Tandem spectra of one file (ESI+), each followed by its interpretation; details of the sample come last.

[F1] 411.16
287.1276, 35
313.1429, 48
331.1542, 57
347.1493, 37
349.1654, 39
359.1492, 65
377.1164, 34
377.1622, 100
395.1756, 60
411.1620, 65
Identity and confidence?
Probably not a sample metabolite as such: calcium adduct ion, CaC15H33NO7S+. RT 323 s.

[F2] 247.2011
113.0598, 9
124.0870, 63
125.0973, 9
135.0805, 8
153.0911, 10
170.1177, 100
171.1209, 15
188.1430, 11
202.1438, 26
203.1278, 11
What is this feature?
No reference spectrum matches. No formula scored well. RT 327 s.

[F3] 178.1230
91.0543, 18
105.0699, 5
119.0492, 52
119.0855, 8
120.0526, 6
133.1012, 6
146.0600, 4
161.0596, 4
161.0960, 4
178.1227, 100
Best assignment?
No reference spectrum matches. No formula scored well. Low-mass fragments fit 133.1012 C10H13+, 119.0855 C9H11+, 105.0699 C8H9+, 91.0543 C7H7+. Possible markers: 91.0543 (benzyl or tropylium). RT 319 s.

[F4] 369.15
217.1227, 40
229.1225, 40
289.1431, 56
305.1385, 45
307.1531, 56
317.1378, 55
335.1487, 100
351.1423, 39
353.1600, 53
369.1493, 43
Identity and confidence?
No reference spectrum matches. No formula scored well. RT 326 s.

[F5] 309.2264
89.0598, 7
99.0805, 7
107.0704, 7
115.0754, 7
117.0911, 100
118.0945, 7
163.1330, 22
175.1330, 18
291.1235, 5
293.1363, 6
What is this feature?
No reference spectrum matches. No formula scored well. Low-mass fragments fit 163.1330 C8H19O3+, 107.0704 C4H11O3+, 89.0598 C4H9O2+. RT 328 s.

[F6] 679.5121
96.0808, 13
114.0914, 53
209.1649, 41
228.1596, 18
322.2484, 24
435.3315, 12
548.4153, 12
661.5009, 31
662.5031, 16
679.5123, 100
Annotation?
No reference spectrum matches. No formula scored well. Low-mass fragments fit 96.0808 C6H10N+. RT 316 s.

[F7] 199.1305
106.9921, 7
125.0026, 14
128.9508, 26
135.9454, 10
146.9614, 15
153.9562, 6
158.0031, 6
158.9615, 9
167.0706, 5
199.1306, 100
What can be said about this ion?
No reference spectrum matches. No formula scored well. RT 332 s.

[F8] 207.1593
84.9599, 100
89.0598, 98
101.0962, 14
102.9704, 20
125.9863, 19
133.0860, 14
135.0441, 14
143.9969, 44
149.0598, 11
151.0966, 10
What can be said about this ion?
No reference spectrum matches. No formula scored well. Low-mass fragments fit 89.0598 C4H9O2+. Possible markers: 89.0598 (polyethylene glycol unit). RT 310 s.

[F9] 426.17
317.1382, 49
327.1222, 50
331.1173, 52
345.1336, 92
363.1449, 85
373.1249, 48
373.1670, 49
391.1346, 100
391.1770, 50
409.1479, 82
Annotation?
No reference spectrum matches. No formula scored well. RT 307 s.

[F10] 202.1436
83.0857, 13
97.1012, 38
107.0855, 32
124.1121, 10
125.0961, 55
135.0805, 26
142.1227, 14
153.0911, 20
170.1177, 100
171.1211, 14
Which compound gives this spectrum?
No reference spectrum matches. No formula scored well. Low-mass fragments fit 124.1121 C8H14N+, 97.1012 C7H13+, 83.0857 C6H11+. RT 329 s.

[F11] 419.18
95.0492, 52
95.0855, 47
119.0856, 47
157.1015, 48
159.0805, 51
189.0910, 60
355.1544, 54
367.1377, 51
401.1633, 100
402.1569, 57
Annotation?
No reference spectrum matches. No formula scored well. Low-mass fragments fit 157.1015 C12H13+, 119.0856 C9H11+, 95.0855 C7H11+. RT 306 s.

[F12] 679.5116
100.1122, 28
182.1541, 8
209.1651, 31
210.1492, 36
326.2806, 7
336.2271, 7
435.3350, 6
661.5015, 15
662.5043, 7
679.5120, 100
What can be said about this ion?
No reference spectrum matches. No formula scored well. Low-mass fragments fit 100.1122 C6H14N+. RT 332 s.

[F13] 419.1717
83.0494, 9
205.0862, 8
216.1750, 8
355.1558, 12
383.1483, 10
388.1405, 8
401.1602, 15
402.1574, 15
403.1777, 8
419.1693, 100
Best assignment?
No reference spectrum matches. No formula scored well. RT 324 s.

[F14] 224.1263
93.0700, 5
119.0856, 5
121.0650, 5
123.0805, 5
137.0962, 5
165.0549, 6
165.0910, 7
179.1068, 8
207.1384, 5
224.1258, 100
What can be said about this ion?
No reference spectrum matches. No formula scored well. Low-mass fragments fit 119.0856 C9H11+, 93.0700 C7H9+. RT 329 s.

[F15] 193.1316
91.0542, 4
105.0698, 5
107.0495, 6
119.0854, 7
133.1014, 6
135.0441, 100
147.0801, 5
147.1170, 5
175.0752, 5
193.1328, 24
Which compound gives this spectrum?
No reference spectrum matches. No formula scored well. Low-mass fragments fit 119.0854 C9H11+, 105.0698 C8H9+. RT 332 s.

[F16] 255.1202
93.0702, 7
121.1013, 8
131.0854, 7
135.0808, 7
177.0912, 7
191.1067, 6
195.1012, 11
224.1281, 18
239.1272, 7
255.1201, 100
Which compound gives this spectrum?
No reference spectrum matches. No formula scored well. Low-mass fragments fit 131.0854 C10H11+, 93.0702 C7H9+. RT 328 s.

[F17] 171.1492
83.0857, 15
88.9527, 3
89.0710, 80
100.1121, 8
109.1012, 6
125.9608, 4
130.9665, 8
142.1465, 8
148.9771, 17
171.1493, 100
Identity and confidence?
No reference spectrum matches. No formula scored well. Low-mass fragments fit 109.1012 C8H13+, 100.1121 C6H14N+, 89.0710 C3H9N2O+, 83.0857 C6H11+. RT 322 s.

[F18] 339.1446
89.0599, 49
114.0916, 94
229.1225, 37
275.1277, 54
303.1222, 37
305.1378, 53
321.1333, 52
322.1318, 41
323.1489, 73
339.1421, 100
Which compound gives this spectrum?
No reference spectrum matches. No formula scored well. Low-mass fragments fit 89.0599 C4H9O2+. Possible markers: 89.0599 (polyethylene glycol unit). RT 310 s.

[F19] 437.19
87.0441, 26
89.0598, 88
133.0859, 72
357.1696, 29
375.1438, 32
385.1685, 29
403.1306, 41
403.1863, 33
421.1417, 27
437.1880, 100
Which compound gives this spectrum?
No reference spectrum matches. No formula scored well. Low-mass fragments fit 89.0598 C4H9O2+, 87.0441 C4H7O2+. Possible markers: 89.0598 (polyethylene glycol unit). RT 321 s.

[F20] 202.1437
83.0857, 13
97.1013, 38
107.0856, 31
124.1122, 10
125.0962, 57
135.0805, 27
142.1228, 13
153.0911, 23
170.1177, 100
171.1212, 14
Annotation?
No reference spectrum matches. No formula scored well. Low-mass fragments fit 124.1122 C8H14N+, 97.1013 C7H13+, 83.0857 C6H11+. RT 323 s.

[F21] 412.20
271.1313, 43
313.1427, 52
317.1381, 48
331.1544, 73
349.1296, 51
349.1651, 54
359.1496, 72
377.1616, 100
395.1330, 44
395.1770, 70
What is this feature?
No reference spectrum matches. No formula scored well. RT 317 s.

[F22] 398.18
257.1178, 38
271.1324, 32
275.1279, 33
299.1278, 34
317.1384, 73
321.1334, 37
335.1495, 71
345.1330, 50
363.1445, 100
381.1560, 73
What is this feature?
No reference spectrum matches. No formula scored well. RT 311 s.

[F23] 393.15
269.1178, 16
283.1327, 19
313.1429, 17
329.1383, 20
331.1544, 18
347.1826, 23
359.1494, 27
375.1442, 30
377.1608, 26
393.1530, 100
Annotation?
Likely metal adduct ion. RT 326 s.

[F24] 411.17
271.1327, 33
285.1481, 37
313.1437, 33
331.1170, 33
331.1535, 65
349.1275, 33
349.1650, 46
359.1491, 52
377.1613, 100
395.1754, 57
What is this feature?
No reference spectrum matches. No formula scored well. RT 317 s.

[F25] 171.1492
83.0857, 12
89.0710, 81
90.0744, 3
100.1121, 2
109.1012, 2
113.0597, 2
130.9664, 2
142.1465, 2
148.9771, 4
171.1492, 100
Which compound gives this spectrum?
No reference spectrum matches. No formula scored well. Low-mass fragments fit 89.0710 C3H9N2O+, 83.0857 C6H11+. RT 327 s.

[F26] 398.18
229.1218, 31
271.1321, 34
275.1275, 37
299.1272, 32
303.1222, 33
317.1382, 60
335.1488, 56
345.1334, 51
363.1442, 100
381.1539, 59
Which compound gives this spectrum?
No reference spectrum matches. No formula scored well. RT 317 s.

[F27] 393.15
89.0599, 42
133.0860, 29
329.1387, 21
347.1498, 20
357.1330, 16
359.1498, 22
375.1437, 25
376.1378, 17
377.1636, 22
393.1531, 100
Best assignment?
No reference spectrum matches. No formula scored well. Low-mass fragments fit 89.0599 C4H9O2+. Possible markers: 89.0599 (polyethylene glycol unit). RT 308 s.

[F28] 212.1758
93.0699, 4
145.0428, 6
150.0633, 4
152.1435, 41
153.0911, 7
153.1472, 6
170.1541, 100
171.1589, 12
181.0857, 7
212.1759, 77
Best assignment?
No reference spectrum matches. No formula scored well. Low-mass fragments fit 152.1435 C10H18N+. RT 331 s.

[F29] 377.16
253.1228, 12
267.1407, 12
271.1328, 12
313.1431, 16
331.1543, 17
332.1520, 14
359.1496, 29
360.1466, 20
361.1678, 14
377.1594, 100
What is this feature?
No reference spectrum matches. No formula scored well. RT 318 s.

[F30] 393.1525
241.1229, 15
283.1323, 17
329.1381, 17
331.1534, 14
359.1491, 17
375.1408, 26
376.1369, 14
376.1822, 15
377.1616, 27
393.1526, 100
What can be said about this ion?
Likely metal adduct ion. RT 320 s.

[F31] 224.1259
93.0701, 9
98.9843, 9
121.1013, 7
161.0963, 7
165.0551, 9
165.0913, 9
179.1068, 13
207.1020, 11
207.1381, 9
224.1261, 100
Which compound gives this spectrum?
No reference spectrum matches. No formula scored well. RT 323 s.

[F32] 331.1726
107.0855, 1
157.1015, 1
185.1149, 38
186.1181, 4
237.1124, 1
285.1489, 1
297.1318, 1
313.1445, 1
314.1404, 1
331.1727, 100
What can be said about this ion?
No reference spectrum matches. No formula scored well. RT 306 s.

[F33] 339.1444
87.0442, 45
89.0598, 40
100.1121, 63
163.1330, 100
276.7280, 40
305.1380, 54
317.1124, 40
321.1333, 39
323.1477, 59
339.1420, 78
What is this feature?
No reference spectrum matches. No formula scored well. Low-mass fragments fit 100.1121 C6H14N+, 89.0598 C4H9O2+, 87.0442 C4H7O2+. Possible markers: 89.0598 (polyethylene glycol unit). RT 322 s.

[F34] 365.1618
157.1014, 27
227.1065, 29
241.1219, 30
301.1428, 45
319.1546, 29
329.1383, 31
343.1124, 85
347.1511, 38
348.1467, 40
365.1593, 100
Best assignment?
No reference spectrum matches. No formula scored well. Low-mass fragments fit 157.1014 C12H13+. RT 308 s.

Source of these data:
Source given for the study: environmental samples
MS platform: Q Exactive
Preparation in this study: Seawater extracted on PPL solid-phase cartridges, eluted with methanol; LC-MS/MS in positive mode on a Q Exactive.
Method: positive mode
Extract: PPL solid-phase extraction
Material: seawater dissolved organic matter
Project: Marine DOM Hawaii K-Bay Survey
Accession: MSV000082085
